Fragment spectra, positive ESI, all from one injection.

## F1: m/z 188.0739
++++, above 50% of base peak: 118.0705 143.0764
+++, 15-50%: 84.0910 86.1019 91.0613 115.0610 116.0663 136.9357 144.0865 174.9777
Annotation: Ion formula probably C8H14NO2S+. Much of the strong signal is not assigned to this ion. tR 36 s.

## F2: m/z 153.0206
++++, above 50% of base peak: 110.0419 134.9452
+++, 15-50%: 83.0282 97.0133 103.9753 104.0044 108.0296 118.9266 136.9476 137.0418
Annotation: No confident formula. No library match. tR 51 s.

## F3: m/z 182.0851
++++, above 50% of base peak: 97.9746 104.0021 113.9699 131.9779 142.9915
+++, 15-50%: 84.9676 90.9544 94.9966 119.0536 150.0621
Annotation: No confident formula. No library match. tR 52 s.

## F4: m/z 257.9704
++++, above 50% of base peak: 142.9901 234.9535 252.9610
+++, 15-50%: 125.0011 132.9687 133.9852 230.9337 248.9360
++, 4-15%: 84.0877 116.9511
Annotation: Losses from the precursor: C2H8NO4P to 116.9511. No confident formula. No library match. tR 94 s.

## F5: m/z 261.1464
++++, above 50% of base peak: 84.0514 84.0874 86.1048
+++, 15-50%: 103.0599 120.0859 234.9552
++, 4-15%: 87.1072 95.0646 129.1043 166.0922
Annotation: Losses from the precursor: C5H8O4 to 129.1043. By mass alone: 129.1043 C6H13N2O+. No confident formula. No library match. tR 140 s.

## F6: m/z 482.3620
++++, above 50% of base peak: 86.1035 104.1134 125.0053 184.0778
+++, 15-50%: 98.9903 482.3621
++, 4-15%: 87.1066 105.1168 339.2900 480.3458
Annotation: Ion formula C24H53NO6P+; adduct and structure open. Much of the strong signal is not assigned to this ion. tR 213 s.

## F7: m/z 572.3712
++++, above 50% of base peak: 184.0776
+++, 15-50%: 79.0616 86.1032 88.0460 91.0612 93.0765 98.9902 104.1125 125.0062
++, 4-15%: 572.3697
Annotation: Likely formula C30H54NO7P ([M+H]+, ion C30H55NO7P+). Much of the strong signal is not assigned to this ion. tR 226 s.

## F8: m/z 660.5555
++++, above 50% of base peak: 379.2842 [C23H39O4+]
+++, 15-50%: 380.2874
++, 4-15%: 184.0763 [C12H10NO+] 304.2614 340.2937 341.2922 343.1986 344.2015 361.2064 657.4490
Annotation: Ion formula probably C41H74NO5+. tR 250 s.

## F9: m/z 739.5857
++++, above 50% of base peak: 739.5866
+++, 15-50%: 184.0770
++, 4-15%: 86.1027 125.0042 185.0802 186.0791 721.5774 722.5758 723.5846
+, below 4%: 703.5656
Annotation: Losses from the precursor: H2O to 721.5774, 2 H2O to 703.5656. No confident formula. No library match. tR 253 s.

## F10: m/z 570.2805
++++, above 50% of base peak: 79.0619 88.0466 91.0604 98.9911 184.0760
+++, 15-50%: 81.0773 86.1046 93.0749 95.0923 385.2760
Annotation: Ion formula probably C28H45NO9P+. tR 266 s.

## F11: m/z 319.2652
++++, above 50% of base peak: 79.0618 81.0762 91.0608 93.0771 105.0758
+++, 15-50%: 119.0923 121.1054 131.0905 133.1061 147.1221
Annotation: No confident formula. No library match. tR 269 s.

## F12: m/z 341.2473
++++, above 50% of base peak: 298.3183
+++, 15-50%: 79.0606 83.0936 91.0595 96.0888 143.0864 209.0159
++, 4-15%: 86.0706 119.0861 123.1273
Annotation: By mass alone: 143.0864 C11H11+, 119.0861 C9H11+, 86.0706 C3H8N3+. No confident formula. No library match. tR 271 s.

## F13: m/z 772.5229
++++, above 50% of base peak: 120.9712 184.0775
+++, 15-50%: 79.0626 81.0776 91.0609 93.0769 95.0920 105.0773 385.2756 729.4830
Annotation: Ion formula probably C45H75NO7P+. A better scan would help confirm this. tR 310 s.

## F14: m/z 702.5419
++++, above 50% of base peak: 184.0777 [C12H10NO+]
+++, 15-50%: 86.1030 125.0060
++, 4-15%: 79.0614 81.0765 95.0916 185.0803 337.2784 339.2912 [C21H39O3+]
+, below 4%: 364.2633
Annotation: Likely formula C39H76NO7P ([M+H]+, ion C39H77NO7P+). Class: Glycerophospholipids. Confidence 0.75. tR 338 s.

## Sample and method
Source: Mus musculus
MS platform: impact
Sample: time: 8 weeks post-infection; extract: aqueous (50% methanol); treatment: Leishmania major infection; material: ear tissue, lesion site or matched center
Dataset: Leishmania major ear infection Apr 2017
